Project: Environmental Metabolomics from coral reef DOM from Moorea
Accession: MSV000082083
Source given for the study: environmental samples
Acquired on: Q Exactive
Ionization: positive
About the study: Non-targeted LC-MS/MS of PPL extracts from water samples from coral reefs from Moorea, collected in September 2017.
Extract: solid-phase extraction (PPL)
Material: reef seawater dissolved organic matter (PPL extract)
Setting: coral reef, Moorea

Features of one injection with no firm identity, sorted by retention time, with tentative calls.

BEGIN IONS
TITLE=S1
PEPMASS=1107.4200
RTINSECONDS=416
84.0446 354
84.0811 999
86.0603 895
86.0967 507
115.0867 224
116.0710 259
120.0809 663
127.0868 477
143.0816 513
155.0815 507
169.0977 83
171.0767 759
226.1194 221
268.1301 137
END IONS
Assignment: Low-mass fragments fit 171.0767 C7H11N2O3+, 169.0977 C8H13N2O2+, 155.0815 C7H11N2O2+, 143.0816 C6H11N2O2+, 127.0868 C6H11N2O+, 120.0809 C8H10N+, 116.0710 C5H10NO2+, 115.0867 C5H11N2O+, 86.0967 C5H12N+, 86.0603 C4H8NO+, 84.0811 C5H10N+, 84.0446 C4H6NO+. Commonly read as 120.0809 (phenylalanine immonium), 86.0967 (leucine or isoleucine immonium), 84.0811 (lysine or pipecolate immonium), though other structures fit. Formula: undetermined. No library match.

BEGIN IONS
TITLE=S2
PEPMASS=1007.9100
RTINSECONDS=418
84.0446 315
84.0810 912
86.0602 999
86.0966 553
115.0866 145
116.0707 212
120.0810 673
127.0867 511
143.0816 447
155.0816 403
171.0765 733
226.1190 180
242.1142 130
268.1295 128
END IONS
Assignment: Low-mass fragments fit 171.0765 C7H11N2O3+, 155.0816 C7H11N2O2+, 143.0816 C6H11N2O2+, 127.0867 C6H11N2O+, 120.0810 C8H10N+, 116.0707 C5H10NO2+, 115.0866 C5H11N2O+, 86.0966 C5H12N+, 86.0602 C4H8NO+, 84.0810 C5H10N+, 84.0446 C4H6NO+. Commonly read as 120.0810 (phenylalanine immonium), 86.0966 (leucine or isoleucine immonium), 84.0810 (lysine or pipecolate immonium), though other structures fit. Formula: undetermined. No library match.

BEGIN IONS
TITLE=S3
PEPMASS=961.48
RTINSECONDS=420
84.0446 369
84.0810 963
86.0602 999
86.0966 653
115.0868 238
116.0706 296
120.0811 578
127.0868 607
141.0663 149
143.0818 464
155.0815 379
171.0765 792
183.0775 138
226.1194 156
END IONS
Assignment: Low-mass fragments fit 171.0765 C7H11N2O3+, 155.0815 C7H11N2O2+, 143.0818 C6H11N2O2+, 141.0663 C6H9N2O2+, 127.0868 C6H11N2O+, 120.0811 C8H10N+, 116.0706 C5H10NO2+, 115.0868 C5H11N2O+, 86.0966 C5H12N+, 86.0602 C4H8NO+, 84.0810 C5H10N+, 84.0446 C4H6NO+. Commonly read as 120.0811 (phenylalanine immonium), 86.0966 (leucine or isoleucine immonium), 84.0810 (lysine or pipecolate immonium), though other structures fit. Formula: undetermined. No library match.

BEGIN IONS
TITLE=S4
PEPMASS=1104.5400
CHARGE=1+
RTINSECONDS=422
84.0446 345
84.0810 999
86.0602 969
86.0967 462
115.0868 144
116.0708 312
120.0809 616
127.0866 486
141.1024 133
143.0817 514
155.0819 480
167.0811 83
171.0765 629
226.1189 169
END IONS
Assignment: Low-mass fragments fit 171.0765 C7H11N2O3+, 155.0819 C7H11N2O2+, 143.0817 C6H11N2O2+, 141.1024 C7H13N2O+, 127.0866 C6H11N2O+, 120.0809 C8H10N+, 116.0708 C5H10NO2+, 115.0868 C5H11N2O+, 86.0967 C5H12N+, 86.0602 C4H8NO+, 84.0810 C5H10N+, 84.0446 C4H6NO+. Commonly read as 120.0809 (phenylalanine immonium), 86.0967 (leucine or isoleucine immonium), 84.0810 (lysine or pipecolate immonium), though other structures fit. Formula: undetermined. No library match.

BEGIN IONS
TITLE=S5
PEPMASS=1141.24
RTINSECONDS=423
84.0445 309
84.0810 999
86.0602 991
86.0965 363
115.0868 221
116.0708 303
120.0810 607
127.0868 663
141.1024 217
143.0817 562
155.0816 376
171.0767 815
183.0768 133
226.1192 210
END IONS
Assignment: Low-mass fragments fit 171.0767 C7H11N2O3+, 155.0816 C7H11N2O2+, 143.0817 C6H11N2O2+, 141.1024 C7H13N2O+, 127.0868 C6H11N2O+, 120.0810 C8H10N+, 116.0708 C5H10NO2+, 115.0868 C5H11N2O+, 86.0965 C5H12N+, 86.0602 C4H8NO+, 84.0810 C5H10N+, 84.0445 C4H6NO+. Commonly read as 120.0810 (phenylalanine immonium), 86.0965 (leucine or isoleucine immonium), 84.0810 (lysine or pipecolate immonium), though other structures fit. Formula: undetermined. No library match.

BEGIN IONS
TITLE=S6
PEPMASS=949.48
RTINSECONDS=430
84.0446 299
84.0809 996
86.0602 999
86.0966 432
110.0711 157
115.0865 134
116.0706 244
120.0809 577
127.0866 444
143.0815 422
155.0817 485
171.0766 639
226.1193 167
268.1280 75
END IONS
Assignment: Low-mass fragments fit 171.0766 C7H11N2O3+, 155.0817 C7H11N2O2+, 143.0815 C6H11N2O2+, 127.0866 C6H11N2O+, 120.0809 C8H10N+, 116.0706 C5H10NO2+, 115.0865 C5H11N2O+, 110.0711 C5H8N3+, 86.0966 C5H12N+, 86.0602 C4H8NO+, 84.0809 C5H10N+, 84.0446 C4H6NO+. Commonly read as 120.0809 (phenylalanine immonium), 110.0711 (histidine immonium), 86.0966 (leucine or isoleucine immonium), though other structures fit. Formula: undetermined. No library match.

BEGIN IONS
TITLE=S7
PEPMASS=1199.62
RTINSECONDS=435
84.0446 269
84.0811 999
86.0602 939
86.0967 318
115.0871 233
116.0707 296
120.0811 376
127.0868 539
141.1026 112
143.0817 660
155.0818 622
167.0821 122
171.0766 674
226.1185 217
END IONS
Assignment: Low-mass fragments fit 171.0766 C7H11N2O3+, 167.0821 C8H11N2O2+, 155.0818 C7H11N2O2+, 143.0817 C6H11N2O2+, 141.1026 C7H13N2O+, 127.0868 C6H11N2O+, 120.0811 C8H10N+, 116.0707 C5H10NO2+, 115.0871 C5H11N2O+, 86.0967 C5H12N+, 86.0602 C4H8NO+, 84.0811 C5H10N+, 84.0446 C4H6NO+. Commonly read as 120.0811 (phenylalanine immonium), 86.0967 (leucine or isoleucine immonium), 84.0811 (lysine or pipecolate immonium), though other structures fit. Formula: undetermined. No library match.

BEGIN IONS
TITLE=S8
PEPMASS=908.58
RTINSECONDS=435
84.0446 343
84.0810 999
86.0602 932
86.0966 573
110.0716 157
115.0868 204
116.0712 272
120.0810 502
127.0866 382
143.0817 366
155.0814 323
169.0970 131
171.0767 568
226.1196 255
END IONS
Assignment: Low-mass fragments fit 171.0767 C7H11N2O3+, 169.0970 C8H13N2O2+, 155.0814 C7H11N2O2+, 143.0817 C6H11N2O2+, 127.0866 C6H11N2O+, 120.0810 C8H10N+, 116.0712 C5H10NO2+, 115.0868 C5H11N2O+, 110.0716 C5H8N3+, 86.0966 C5H12N+, 86.0602 C4H8NO+, 84.0810 C5H10N+, 84.0446 C4H6NO+. Commonly read as 120.0810 (phenylalanine immonium), 110.0716 (histidine immonium), 86.0966 (leucine or isoleucine immonium), though other structures fit. Formula: undetermined. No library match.

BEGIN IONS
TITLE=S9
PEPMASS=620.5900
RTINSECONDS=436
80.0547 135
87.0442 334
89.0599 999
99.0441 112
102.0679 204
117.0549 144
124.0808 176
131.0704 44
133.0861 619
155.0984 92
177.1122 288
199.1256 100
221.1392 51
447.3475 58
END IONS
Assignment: Low-mass fragments fit 133.0861 C6H13O3+, 117.0549 C5H9O3+, 99.0441 C5H7O2+, 89.0599 C4H9O2+, 87.0442 C4H7O2+. Commonly read as 133.0861 (polyethylene glycol unit), 89.0599 (polyethylene glycol unit), though other structures fit. Formula: undetermined. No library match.

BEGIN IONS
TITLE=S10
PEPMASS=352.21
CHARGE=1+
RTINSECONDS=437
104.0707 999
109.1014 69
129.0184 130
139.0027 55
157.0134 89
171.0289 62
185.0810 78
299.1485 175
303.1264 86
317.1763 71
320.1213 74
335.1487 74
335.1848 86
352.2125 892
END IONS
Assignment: Low-mass fragments fit 171.0289 C7H7O5+, 129.0184 C5H5O4+, 109.1014 C8H13+, 104.0707 C4H10NO2+. Formula: undetermined. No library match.

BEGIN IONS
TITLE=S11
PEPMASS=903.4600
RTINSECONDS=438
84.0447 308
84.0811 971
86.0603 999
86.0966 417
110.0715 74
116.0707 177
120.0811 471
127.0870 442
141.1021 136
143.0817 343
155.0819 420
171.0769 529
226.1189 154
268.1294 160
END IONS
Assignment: Low-mass fragments fit 171.0769 C7H11N2O3+, 155.0819 C7H11N2O2+, 143.0817 C6H11N2O2+, 141.1021 C7H13N2O+, 127.0870 C6H11N2O+, 120.0811 C8H10N+, 116.0707 C5H10NO2+, 110.0715 C5H8N3+, 86.0966 C5H12N+, 86.0603 C4H8NO+, 84.0811 C5H10N+, 84.0447 C4H6NO+. Commonly read as 120.0811 (phenylalanine immonium), 86.0966 (leucine or isoleucine immonium), 84.0811 (lysine or pipecolate immonium), though other structures fit. Formula: undetermined. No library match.

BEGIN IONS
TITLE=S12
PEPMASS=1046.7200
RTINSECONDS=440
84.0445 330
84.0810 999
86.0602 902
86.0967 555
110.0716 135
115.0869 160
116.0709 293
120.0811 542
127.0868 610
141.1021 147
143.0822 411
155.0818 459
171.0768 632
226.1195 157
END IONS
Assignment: Low-mass fragments fit 171.0768 C7H11N2O3+, 155.0818 C7H11N2O2+, 143.0822 C6H11N2O2+, 141.1021 C7H13N2O+, 127.0868 C6H11N2O+, 120.0811 C8H10N+, 116.0709 C5H10NO2+, 115.0869 C5H11N2O+, 110.0716 C5H8N3+, 86.0967 C5H12N+, 86.0602 C4H8NO+, 84.0810 C5H10N+, 84.0445 C4H6NO+. Commonly read as 120.0811 (phenylalanine immonium), 86.0967 (leucine or isoleucine immonium), 84.0810 (lysine or pipecolate immonium), though other structures fit. Formula: undetermined. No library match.

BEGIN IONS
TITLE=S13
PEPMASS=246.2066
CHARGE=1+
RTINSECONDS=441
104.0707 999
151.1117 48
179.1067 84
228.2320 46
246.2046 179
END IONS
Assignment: Low-mass fragments fit 104.0707 C4H10NO2+. Formula: undetermined. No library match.

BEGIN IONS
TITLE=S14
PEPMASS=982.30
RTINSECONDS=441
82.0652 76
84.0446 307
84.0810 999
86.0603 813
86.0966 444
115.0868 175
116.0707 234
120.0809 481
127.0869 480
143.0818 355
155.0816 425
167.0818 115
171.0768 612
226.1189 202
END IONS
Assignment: Low-mass fragments fit 171.0768 C7H11N2O3+, 167.0818 C8H11N2O2+, 155.0816 C7H11N2O2+, 143.0818 C6H11N2O2+, 127.0869 C6H11N2O+, 120.0809 C8H10N+, 116.0707 C5H10NO2+, 115.0868 C5H11N2O+, 86.0966 C5H12N+, 86.0603 C4H8NO+, 84.0810 C5H10N+, 84.0446 C4H6NO+, 82.0652 C5H8N+. Commonly read as 120.0809 (phenylalanine immonium), 86.0966 (leucine or isoleucine immonium), 84.0810 (lysine or pipecolate immonium), though other structures fit. Formula: undetermined. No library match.

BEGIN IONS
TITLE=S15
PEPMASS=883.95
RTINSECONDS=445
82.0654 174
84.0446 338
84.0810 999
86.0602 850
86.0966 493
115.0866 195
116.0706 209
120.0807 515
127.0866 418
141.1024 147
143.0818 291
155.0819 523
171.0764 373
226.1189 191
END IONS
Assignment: Low-mass fragments fit 171.0764 C7H11N2O3+, 155.0819 C7H11N2O2+, 143.0818 C6H11N2O2+, 141.1024 C7H13N2O+, 127.0866 C6H11N2O+, 120.0807 C8H10N+, 116.0706 C5H10NO2+, 115.0866 C5H11N2O+, 86.0966 C5H12N+, 86.0602 C4H8NO+, 84.0810 C5H10N+, 84.0446 C4H6NO+, 82.0654 C5H8N+. Commonly read as 120.0807 (phenylalanine immonium), 86.0966 (leucine or isoleucine immonium), 84.0810 (lysine or pipecolate immonium), though other structures fit. Formula: undetermined. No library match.

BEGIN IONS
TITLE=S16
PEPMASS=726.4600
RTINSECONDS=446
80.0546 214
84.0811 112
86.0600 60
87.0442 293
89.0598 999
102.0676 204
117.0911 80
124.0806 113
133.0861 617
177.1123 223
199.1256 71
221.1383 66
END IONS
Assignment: Low-mass fragments fit 133.0861 C6H13O3+, 117.0911 C6H13O2+, 89.0598 C4H9O2+, 87.0442 C4H7O2+, 86.0600 C4H8NO+, 84.0811 C5H10N+. Commonly read as 133.0861 (polyethylene glycol unit), 89.0598 (polyethylene glycol unit), though other structures fit. Formula: undetermined. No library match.

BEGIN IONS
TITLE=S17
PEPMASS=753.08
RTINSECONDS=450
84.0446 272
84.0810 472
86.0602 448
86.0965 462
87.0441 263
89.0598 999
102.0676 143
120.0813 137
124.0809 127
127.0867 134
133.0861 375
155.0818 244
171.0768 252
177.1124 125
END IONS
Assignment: Low-mass fragments fit 171.0768 C7H11N2O3+, 155.0818 C7H11N2O2+, 133.0861 C6H13O3+, 127.0867 C6H11N2O+, 120.0813 C8H10N+, 89.0598 C4H9O2+, 87.0441 C4H7O2+, 86.0965 C5H12N+, 86.0602 C4H8NO+, 84.0810 C5H10N+, 84.0446 C4H6NO+. Commonly read as 133.0861 (polyethylene glycol unit), 89.0598 (polyethylene glycol unit), 86.0965 (leucine or isoleucine immonium), though other structures fit. Formula: undetermined. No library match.

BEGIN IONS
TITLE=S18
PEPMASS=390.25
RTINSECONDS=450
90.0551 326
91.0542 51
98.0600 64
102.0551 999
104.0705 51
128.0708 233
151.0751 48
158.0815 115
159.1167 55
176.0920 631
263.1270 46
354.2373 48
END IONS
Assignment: Low-mass fragments fit 159.1167 C12H15+, 158.0815 C7H12NO3+, 128.0708 C6H10NO2+, 104.0705 C4H10NO2+, 102.0551 C4H8NO2+, 98.0600 C5H8NO+, 91.0542 C7H7+, 90.0551 C3H8NO2+. Formula: undetermined. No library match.

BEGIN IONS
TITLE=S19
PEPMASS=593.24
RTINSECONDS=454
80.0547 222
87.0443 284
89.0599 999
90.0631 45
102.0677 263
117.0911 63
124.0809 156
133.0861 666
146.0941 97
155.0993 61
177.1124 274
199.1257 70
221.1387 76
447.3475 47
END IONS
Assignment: Low-mass fragments fit 133.0861 C6H13O3+, 117.0911 C6H13O2+, 89.0599 C4H9O2+, 87.0443 C4H7O2+. Commonly read as 133.0861 (polyethylene glycol unit), 89.0599 (polyethylene glycol unit), though other structures fit. Formula: undetermined. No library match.

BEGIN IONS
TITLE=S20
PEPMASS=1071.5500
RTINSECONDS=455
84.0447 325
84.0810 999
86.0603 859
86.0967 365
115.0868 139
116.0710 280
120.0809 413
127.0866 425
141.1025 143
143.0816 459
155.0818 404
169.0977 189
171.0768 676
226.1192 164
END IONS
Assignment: Low-mass fragments fit 171.0768 C7H11N2O3+, 169.0977 C8H13N2O2+, 155.0818 C7H11N2O2+, 143.0816 C6H11N2O2+, 141.1025 C7H13N2O+, 127.0866 C6H11N2O+, 120.0809 C8H10N+, 116.0710 C5H10NO2+, 115.0868 C5H11N2O+, 86.0967 C5H12N+, 86.0603 C4H8NO+, 84.0810 C5H10N+, 84.0447 C4H6NO+. Commonly read as 120.0809 (phenylalanine immonium), 86.0967 (leucine or isoleucine immonium), 84.0810 (lysine or pipecolate immonium), though other structures fit. Formula: undetermined. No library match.

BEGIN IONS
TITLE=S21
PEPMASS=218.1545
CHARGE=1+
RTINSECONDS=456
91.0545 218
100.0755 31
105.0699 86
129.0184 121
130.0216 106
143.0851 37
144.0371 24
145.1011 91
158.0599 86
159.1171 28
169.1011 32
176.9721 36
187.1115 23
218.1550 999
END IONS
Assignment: Low-mass fragments fit 159.1171 C12H15+, 145.1011 C11H13+, 105.0699 C8H9+, 100.0755 C5H10NO+, 91.0545 C7H7+. Commonly read as 91.0545 (benzyl or tropylium), though other structures fit. Formula: undetermined. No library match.

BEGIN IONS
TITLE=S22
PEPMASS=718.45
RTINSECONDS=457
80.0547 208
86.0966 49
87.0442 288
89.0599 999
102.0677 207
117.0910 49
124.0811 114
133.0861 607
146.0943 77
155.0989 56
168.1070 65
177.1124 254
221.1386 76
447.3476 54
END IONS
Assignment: Low-mass fragments fit 133.0861 C6H13O3+, 89.0599 C4H9O2+, 87.0442 C4H7O2+. Commonly read as 133.0861 (polyethylene glycol unit), 89.0599 (polyethylene glycol unit), though other structures fit. Formula: undetermined. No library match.

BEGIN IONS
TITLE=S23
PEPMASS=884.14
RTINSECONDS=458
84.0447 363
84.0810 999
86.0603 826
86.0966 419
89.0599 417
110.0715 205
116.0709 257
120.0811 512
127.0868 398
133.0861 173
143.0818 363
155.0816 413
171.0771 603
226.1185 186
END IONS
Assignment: Low-mass fragments fit 171.0771 C7H11N2O3+, 155.0816 C7H11N2O2+, 143.0818 C6H11N2O2+, 133.0861 C6H13O3+, 127.0868 C6H11N2O+, 120.0811 C8H10N+, 116.0709 C5H10NO2+, 110.0715 C5H8N3+, 89.0599 C4H9O2+, 86.0966 C5H12N+, 86.0603 C4H8NO+, 84.0810 C5H10N+, 84.0447 C4H6NO+. Commonly read as 133.0861 (polyethylene glycol unit), 120.0811 (phenylalanine immonium), 110.0715 (histidine immonium), though other structures fit. Formula: undetermined. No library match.

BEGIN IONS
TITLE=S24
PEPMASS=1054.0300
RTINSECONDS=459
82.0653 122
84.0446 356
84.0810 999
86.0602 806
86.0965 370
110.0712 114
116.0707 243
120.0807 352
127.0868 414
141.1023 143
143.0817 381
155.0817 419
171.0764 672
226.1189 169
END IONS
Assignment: Low-mass fragments fit 171.0764 C7H11N2O3+, 155.0817 C7H11N2O2+, 143.0817 C6H11N2O2+, 141.1023 C7H13N2O+, 127.0868 C6H11N2O+, 120.0807 C8H10N+, 116.0707 C5H10NO2+, 110.0712 C5H8N3+, 86.0965 C5H12N+, 86.0602 C4H8NO+, 84.0810 C5H10N+, 84.0446 C4H6NO+, 82.0653 C5H8N+. Commonly read as 120.0807 (phenylalanine immonium), 86.0965 (leucine or isoleucine immonium), 84.0810 (lysine or pipecolate immonium), though other structures fit. Formula: undetermined. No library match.

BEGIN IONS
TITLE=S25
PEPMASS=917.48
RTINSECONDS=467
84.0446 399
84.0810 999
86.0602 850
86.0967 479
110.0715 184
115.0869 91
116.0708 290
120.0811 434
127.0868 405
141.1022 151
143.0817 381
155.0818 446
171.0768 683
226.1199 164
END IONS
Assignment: Low-mass fragments fit 171.0768 C7H11N2O3+, 155.0818 C7H11N2O2+, 143.0817 C6H11N2O2+, 141.1022 C7H13N2O+, 127.0868 C6H11N2O+, 120.0811 C8H10N+, 116.0708 C5H10NO2+, 115.0869 C5H11N2O+, 110.0715 C5H8N3+, 86.0967 C5H12N+, 86.0602 C4H8NO+, 84.0810 C5H10N+, 84.0446 C4H6NO+. Commonly read as 120.0811 (phenylalanine immonium), 110.0715 (histidine immonium), 86.0967 (leucine or isoleucine immonium), though other structures fit. Formula: undetermined. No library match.

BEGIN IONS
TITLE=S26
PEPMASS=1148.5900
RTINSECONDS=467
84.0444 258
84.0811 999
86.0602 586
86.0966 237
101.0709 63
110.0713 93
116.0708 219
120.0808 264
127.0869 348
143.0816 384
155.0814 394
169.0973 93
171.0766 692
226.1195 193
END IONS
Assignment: Low-mass fragments fit 171.0766 C7H11N2O3+, 169.0973 C8H13N2O2+, 155.0814 C7H11N2O2+, 143.0816 C6H11N2O2+, 127.0869 C6H11N2O+, 120.0808 C8H10N+, 116.0708 C5H10NO2+, 110.0713 C5H8N3+, 101.0709 C4H9N2O+, 86.0966 C5H12N+, 86.0602 C4H8NO+, 84.0811 C5H10N+, 84.0444 C4H6NO+. Commonly read as 120.0808 (phenylalanine immonium), 86.0966 (leucine or isoleucine immonium), 84.0811 (lysine or pipecolate immonium), though other structures fit. Formula: undetermined. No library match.

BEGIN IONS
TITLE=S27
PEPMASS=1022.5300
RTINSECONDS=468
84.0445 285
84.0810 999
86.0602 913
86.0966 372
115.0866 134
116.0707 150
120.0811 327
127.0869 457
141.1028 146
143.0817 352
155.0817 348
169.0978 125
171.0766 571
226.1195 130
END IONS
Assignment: Low-mass fragments fit 171.0766 C7H11N2O3+, 169.0978 C8H13N2O2+, 155.0817 C7H11N2O2+, 143.0817 C6H11N2O2+, 141.1028 C7H13N2O+, 127.0869 C6H11N2O+, 120.0811 C8H10N+, 116.0707 C5H10NO2+, 115.0866 C5H11N2O+, 86.0966 C5H12N+, 86.0602 C4H8NO+, 84.0810 C5H10N+, 84.0445 C4H6NO+. Commonly read as 120.0811 (phenylalanine immonium), 86.0966 (leucine or isoleucine immonium), 84.0810 (lysine or pipecolate immonium), though other structures fit. Formula: undetermined. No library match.

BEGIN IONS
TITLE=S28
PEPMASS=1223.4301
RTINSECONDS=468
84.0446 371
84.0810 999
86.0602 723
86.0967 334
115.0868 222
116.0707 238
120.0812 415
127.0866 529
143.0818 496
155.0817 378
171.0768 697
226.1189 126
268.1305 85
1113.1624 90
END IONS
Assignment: Low-mass fragments fit 171.0768 C7H11N2O3+, 155.0817 C7H11N2O2+, 143.0818 C6H11N2O2+, 127.0866 C6H11N2O+, 120.0812 C8H10N+, 116.0707 C5H10NO2+, 115.0868 C5H11N2O+, 86.0967 C5H12N+, 86.0602 C4H8NO+, 84.0810 C5H10N+, 84.0446 C4H6NO+. Commonly read as 120.0812 (phenylalanine immonium), 86.0967 (leucine or isoleucine immonium), 84.0810 (lysine or pipecolate immonium), though other structures fit. Formula: undetermined. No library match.

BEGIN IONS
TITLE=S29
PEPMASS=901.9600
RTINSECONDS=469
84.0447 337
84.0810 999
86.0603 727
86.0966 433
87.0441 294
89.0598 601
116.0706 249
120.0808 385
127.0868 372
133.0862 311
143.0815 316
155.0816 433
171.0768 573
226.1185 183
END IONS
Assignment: Low-mass fragments fit 171.0768 C7H11N2O3+, 155.0816 C7H11N2O2+, 143.0815 C6H11N2O2+, 133.0862 C6H13O3+, 127.0868 C6H11N2O+, 120.0808 C8H10N+, 116.0706 C5H10NO2+, 89.0598 C4H9O2+, 87.0441 C4H7O2+, 86.0966 C5H12N+, 86.0603 C4H8NO+, 84.0810 C5H10N+, 84.0447 C4H6NO+. Commonly read as 133.0862 (polyethylene glycol unit), 120.0808 (phenylalanine immonium), 89.0598 (polyethylene glycol unit), though other structures fit. Formula: undetermined. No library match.
